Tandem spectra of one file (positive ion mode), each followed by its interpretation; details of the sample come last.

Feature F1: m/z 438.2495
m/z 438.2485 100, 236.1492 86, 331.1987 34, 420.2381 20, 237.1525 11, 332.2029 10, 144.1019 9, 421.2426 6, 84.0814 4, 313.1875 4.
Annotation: Ranked ion formulas (unconfirmed): C23H36NO7+ (79% of fragment height). If right, neutral C23H35NO7, [M+H]+. If C23H36NO7+: assigned ions: 420.2381 C23H34NO6+, 236.1492 C10H22NO5+, 144.1019 C7H14NO2+, 84.0814 C5H10N+. tR 196 s.

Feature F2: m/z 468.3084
m/z 468.3079 100 (C24H42N3O6+ precursor), 110.0717 55 (C5H8N3+), 156.0768 45 (C6H10N3O2+), 422.3094 16, 203.1464 15, 147.0458 12, 86.0976 6 (C5H12N+), 236.1143 6 (C9H18NO6+), 423.3098 6, 127.0411 5.
Annotation: Best ion formula, uncertain: C24H42N3O6+. A better scan would help confirm this. (p = 0.75). tR 195 s.

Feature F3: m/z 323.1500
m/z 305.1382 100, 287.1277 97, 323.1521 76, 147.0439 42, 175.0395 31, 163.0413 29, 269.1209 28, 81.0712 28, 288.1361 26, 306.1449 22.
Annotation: Ranked ion formulas (unconfirmed): C17H23O6+ (41% of fragment height). If right, neutral C17H22O6, [M+H]+. If C17H23O6+: fragments: 305.1382 C17H21O5+, 287.1277 C17H19O4+, 175.0395 C10H7O3+, 147.0439 C9H7O2+. tR 193 s.

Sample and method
Organism or sample type: Zea mays
MS platform: Q-Exactive
Study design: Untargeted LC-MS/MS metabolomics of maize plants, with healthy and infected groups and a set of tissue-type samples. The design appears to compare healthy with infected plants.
Method: Q-Exactive LC-MS/MS
Health: healthy
Project: 3D-Maize I
Keywords: Maize, Metabolomics, LC-MS/MS
MassIVE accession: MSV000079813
